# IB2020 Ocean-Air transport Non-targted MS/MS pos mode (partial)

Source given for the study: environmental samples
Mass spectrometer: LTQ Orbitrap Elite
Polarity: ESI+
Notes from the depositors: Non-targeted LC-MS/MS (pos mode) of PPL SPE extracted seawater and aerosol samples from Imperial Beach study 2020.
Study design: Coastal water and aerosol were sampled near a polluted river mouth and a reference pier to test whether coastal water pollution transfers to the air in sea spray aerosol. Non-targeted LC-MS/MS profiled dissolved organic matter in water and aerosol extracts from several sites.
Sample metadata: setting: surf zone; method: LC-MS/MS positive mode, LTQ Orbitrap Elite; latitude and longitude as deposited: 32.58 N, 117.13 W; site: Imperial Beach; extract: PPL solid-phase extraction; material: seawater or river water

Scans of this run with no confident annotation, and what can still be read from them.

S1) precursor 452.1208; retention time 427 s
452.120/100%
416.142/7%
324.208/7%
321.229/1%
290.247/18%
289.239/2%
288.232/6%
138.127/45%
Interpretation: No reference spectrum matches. Formula: undetermined. Mass differences fit HCl to 416.142. Small ions: 138.127 C9H16N+.

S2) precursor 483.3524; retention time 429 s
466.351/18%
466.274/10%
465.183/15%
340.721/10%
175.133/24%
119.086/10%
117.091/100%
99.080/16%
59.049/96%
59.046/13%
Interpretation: [M+H]+ of C24H50O9; best candidate, uncertain: PPG (8), CC(O)COC(C)COC(C)COC(C)COC(C)COC(C)COC(C)COC(C)CO. Class: Organooxygen compounds.
Ranked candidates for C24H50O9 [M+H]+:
  PPG (8), CC(O)COC(C)COC(C)COC(C)COC(C)COC(C)COC(C)COC(C)CO (52%)
  not listed (48%)
Peaks:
  175.133 C9H19O3+
  119.086 C9H11+
  117.091 C6H13O2+
  99.080 C6H11O+
  59.049 C3H7O+

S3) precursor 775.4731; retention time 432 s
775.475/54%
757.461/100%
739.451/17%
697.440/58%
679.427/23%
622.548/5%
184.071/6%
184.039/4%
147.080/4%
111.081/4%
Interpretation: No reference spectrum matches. Formula: undetermined. Mass differences fit H2O to 757.461, 2 H2O to 739.451.

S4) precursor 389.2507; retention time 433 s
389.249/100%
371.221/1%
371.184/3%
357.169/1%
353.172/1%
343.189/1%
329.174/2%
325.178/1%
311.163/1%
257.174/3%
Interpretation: Composition C18H38NaO7+; not identified further. Another ion of the same compound would help confirm this.

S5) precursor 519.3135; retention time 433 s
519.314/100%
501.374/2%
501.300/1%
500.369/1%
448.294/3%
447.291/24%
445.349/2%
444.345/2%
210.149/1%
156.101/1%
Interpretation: [M+Na]+ of C24H48O10; best candidate, uncertain: CCCCCCCOCCOCCOCCOCCOCCOCCOCCOCCC(=O)O.
Ranked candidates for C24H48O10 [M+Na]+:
  CCCCCCCOCCOCCOCCOCCOCCOCCOCCOCCC(=O)O (67%)
  CC(O)COC(C)COC(C)COC(C)COC(C)COC(C)COC(C)COCCC(=O)O (5%)
  not listed (28%)
Peaks:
  519.314 precursor
  447.291 C21H44NaO8+ (loss of C3H4O2)

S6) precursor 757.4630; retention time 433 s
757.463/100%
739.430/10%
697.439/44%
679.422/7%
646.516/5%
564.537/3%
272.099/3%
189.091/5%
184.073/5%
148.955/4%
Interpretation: Tentative composition C42H65N2O10+. A better scan would help confirm this.
Peaks:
  757.463 precursor
  697.439 C40H61N2O8+ (loss of C2H4O2)
  184.073 C9H12O4+•

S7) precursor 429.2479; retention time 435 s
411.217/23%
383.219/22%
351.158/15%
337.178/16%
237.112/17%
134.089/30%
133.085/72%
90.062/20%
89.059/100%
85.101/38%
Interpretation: Tentative composition C22H37O8+. Another ion of the same compound would help confirm this.
Peaks:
  237.112 C13H17O4+
  133.085 C6H13O3+
  89.059 C4H9O2+
  85.101 C6H13+

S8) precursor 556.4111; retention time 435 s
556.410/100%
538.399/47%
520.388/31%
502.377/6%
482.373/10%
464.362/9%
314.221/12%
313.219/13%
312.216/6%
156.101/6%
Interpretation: Tentative composition C33H54N3O4+.
Peaks:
  556.410 precursor
  538.399 C33H52N3O3+ (loss of H2O)
  520.388 C33H50N3O2+ (loss of 2 H2O)
  502.377 C33H48N3O+ (loss of 3 H2O)
  482.373 C30H48N3O2+ (loss of C3H6O2)
  464.362 C30H46N3O+ (loss of C3H8O3)
  314.221 C19H28N3O+
  312.216 C17H30NO4+
  156.101 C8H14NO2+

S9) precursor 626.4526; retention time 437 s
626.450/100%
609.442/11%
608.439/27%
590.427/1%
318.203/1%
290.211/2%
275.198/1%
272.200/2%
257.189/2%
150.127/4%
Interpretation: Tentative composition C37H60N3O5+.
Peaks:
  626.450 precursor
  608.439 C37H58N3O4+ (loss of H2O)
  290.211 C18H28NO2+
  272.200 C18H26NO+
  257.189 C18H25O+
  150.127 C10H16N+

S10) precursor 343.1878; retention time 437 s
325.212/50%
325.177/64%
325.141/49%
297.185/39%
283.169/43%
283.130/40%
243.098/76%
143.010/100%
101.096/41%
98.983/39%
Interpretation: [M+H]+ of C14H31O7P; best candidate, uncertain: bis(2-butoxyethyl) 2-hydroxyethyl phosphate, CCCCOCCOP(=O)(OCCO)OCCOCCCC.

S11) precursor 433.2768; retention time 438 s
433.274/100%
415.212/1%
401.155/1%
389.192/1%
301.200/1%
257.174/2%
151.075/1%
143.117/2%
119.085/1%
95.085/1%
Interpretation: Composition C20H42NaO8+; not identified further. Another ion of the same compound would help confirm this.

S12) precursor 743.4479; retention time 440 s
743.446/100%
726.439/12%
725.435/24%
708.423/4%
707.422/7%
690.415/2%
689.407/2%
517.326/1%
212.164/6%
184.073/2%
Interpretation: Tentative composition C41H63N2O10+.
Peaks:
  743.446 precursor
  725.435 C41H61N2O9+ (loss of H2O)
  517.326 C29H45N2O6+
  212.164 C12H22NO2+

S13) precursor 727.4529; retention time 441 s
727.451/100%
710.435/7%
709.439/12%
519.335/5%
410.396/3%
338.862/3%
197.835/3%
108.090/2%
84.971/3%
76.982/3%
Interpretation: Tentative composition C41H63N2O9+. A better scan would help confirm this.

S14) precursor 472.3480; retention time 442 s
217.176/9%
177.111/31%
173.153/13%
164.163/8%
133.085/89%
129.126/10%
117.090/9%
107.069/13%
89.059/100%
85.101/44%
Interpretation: [M+NH4]+ of C22H46O9; best candidate, uncertain: CCCCCCOCCOCCOCCOCCOCCOCCOCCOCCO. Class: Organooxygen compounds.
Ranked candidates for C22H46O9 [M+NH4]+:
  CCCCCCOCCOCCOCCOCCOCCOCCOCCOCCO (58%)
  CCC(C)CCOCCOCCOCCOCCOCCOCCOCCOCCO (8%)
  not listed (34%)
Peaks:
  177.111 C8H17O4+
  173.153 C10H21O2+
  133.085 C6H13O3+
  129.126 C8H17O+
  117.090 C6H13O2+
  107.069 C4H11O3+
  89.059 C4H9O2+
  85.101 C6H13+

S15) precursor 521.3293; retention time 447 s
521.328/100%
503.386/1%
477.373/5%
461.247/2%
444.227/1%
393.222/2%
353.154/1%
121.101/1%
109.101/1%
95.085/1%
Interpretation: Composition C24H50NaO10+; not identified further. Another ion of the same compound would help confirm this.

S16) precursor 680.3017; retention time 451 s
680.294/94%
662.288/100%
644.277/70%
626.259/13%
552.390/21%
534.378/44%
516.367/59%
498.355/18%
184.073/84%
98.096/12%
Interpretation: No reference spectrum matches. Formula: undetermined. Mass differences fit 2 H2O to 644.277. Small ions: 98.096 C6H12N+.

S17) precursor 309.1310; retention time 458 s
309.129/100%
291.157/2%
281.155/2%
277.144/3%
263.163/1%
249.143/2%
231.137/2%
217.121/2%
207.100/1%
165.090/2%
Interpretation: Composition C14H22NaO6+; not identified further. Another ion of the same compound would help confirm this.

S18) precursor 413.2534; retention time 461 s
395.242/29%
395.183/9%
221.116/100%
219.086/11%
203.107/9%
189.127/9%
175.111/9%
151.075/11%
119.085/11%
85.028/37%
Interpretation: Tentative composition C22H37O7+. A better scan would help confirm this.
Ranked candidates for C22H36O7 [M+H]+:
  CCC1(C)CC(=O)C2(O)C(C)(O1)C(OC(C)=O)C(O)C1C(C)(C)CCC(O)C12C (10%)
  not listed (90%)
Peaks:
  395.242 C22H35O6+ (loss of H2O)
  221.116 C13H17O3+
  219.086 C9H15O6+
  189.127 C13H17O+
  175.111 C12H15O+
  151.075 C9H11O2+
  119.085 C9H11+
  85.028 C4H5O2+

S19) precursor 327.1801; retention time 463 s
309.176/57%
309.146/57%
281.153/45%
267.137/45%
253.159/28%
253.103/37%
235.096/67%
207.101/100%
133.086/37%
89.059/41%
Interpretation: Tentative composition C17H27O6+. A better scan would help confirm this.

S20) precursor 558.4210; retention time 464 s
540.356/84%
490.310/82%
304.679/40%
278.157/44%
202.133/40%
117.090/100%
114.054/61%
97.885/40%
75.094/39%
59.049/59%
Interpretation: Composition C27H60NO10+; not identified further. A better scan would help confirm this.

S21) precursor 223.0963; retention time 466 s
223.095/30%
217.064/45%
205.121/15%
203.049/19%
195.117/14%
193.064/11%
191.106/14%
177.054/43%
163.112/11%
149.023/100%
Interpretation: [M+H]+ of C12H14O4; best candidate, uncertain: Diethyl phthalate, CCOC(=O)c1ccccc1C(=O)OCC.
Ranked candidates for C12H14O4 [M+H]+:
  Diethyl phthalate, CCOC(=O)c1ccccc1C(=O)OCC (64%)
  not listed (36%)
Peaks:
  223.095 precursor
  177.054 C10H9O3+ (loss of C2H6O)
  149.023 C8H5O3+ (loss of C4H10O)

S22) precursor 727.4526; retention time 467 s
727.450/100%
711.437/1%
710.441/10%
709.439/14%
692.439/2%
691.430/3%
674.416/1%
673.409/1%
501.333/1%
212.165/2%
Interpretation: C41H63N2O9+; most likely C41H62N2O9 as [M+H]+. No structure assigned.
Peaks:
  727.450 precursor
  709.439 C41H61N2O8+ (loss of H2O)
  692.439 C41H60N2O7+•
  691.430 C41H59N2O7+ (loss of 2 H2O)

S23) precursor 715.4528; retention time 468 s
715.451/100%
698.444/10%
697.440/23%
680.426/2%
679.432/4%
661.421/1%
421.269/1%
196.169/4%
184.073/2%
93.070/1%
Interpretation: Tentative composition C40H63N2O9+.
Peaks:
  715.451 precursor
  697.440 C40H61N2O8+ (loss of H2O)
  421.269 C23H37N2O5+
  196.169 C12H22NO+
  184.073 C9H12O4+•

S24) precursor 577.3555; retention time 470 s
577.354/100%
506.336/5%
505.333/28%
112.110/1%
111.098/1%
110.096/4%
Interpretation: C27H54NaO11+; most likely C27H54O11 as [M+Na]+. No structure assigned.
Ranked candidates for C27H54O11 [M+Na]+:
  CCCCCCCCOCCOCCOCCOCCOCCOCCOCCOCCOCCC(=O)O (49%)
  not listed (51%)
Peaks:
  577.354 precursor
  505.333 C24H50NaO9+ (loss of C3H4O2)

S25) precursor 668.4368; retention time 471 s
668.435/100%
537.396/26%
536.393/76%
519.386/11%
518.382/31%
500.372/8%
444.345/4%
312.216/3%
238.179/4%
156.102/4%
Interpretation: Tentative composition C36H62NO10+. The call may need more than this one scan.
Peaks:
  668.435 precursor
  536.393 C31H54NO6+
  518.382 C31H52NO5+
  500.372 C31H50NO4+
  444.345 C28H46NO3+
  312.216 C17H30NO4+
  238.179 C14H24NO2+
  156.102 C8H14NO2+

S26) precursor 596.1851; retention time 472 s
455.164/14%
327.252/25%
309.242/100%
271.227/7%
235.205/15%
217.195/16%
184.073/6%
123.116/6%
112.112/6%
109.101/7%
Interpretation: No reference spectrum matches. Formula: undetermined. Mass differences fit C2H8NO4P to 455.164. Small ions: 123.116 C9H15+, 112.112 C7H14N+, 109.101 C8H13+.

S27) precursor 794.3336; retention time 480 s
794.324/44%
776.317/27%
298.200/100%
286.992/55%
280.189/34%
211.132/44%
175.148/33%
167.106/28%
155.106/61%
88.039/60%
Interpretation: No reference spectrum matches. Formula: undetermined. Small ions: 167.106 C10H15O2+, 155.106 C9H15O2+, 88.039 C3H6NO2+.

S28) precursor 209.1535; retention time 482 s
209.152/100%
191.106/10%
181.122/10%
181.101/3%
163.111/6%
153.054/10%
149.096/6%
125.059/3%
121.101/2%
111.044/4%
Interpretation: Composition C13H21O2+; not identified further.
Peaks:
  209.152 precursor
  181.122 C11H17O2+ (loss of C2H4)
  163.111 C11H15O+ (loss of C2H6O)
  149.096 C10H13O+ (loss of C3H8O)
  125.059 C7H9O2+ (loss of C6H12)
  121.101 C9H13+ (loss of C4H8O2)
  111.044 C6H7O2+ (loss of C7H14)

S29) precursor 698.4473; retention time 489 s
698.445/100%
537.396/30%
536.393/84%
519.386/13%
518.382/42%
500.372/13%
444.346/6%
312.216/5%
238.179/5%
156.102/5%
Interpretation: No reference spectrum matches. Formula: undetermined. Mass differences fit C6H10O5 to 536.393, C6H12O6 to 518.382. Small ions: 156.102 C8H14NO2+.

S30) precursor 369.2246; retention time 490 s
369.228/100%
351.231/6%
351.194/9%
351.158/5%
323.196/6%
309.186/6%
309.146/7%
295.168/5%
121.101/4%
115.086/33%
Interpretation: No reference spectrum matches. Formula: undetermined. Small ions: 121.101 C9H13+, 115.086 C5H11N2O+.

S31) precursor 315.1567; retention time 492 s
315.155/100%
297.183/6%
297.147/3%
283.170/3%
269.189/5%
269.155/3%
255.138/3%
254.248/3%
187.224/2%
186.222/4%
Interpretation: Composition C17H24NaO4+; not identified further. Another ion of the same compound would help confirm this.

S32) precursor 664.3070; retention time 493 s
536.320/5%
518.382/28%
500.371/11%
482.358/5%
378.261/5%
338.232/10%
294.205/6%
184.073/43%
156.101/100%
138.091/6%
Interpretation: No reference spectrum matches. Formula: undetermined. Small ions: 156.101 C8H14NO2+, 138.091 C8H12NO+.

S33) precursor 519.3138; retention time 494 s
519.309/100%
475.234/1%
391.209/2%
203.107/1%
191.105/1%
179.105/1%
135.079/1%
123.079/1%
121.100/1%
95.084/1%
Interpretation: Composition C24H48NaO10+; not identified further. Another ion of the same compound would help confirm this.
Peaks:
  519.309 precursor
  203.107 C13H15O2+
  191.105 C12H15O2+
  135.079 C9H11O+
  123.079 C8H11O+
  121.100 C9H13+
  95.084 C7H11+

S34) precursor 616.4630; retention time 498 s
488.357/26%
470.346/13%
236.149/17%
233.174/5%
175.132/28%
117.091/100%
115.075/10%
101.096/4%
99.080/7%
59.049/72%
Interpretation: Likely PPG (10), CC(O)COC(C)COC(C)COC(C)COC(C)COC(C)COC(C)COC(C)COC(C)COC(C)CO (C30H62O11, [M+NH4]+). Class: Organooxygen compounds.
Ranked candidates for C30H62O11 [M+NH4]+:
  PPG (10), CC(O)COC(C)COC(C)COC(C)COC(C)COC(C)COC(C)COC(C)COC(C)COC(C)CO (87%)
  CC(O)COC(C)COC(C)COC(C)COC(C)COCC(C)OCC(C)OCC(C)OCC(C)OCC(C)O (4%)
  not listed (9%)
Peaks:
  236.149 C10H22NO5+
  233.174 C12H25O4+
  175.132 C9H19O3+
  117.091 C6H13O2+
  115.075 C6H11O2+
  101.096 C6H13O+
  99.080 C6H11O+
  59.049 C3H7O+
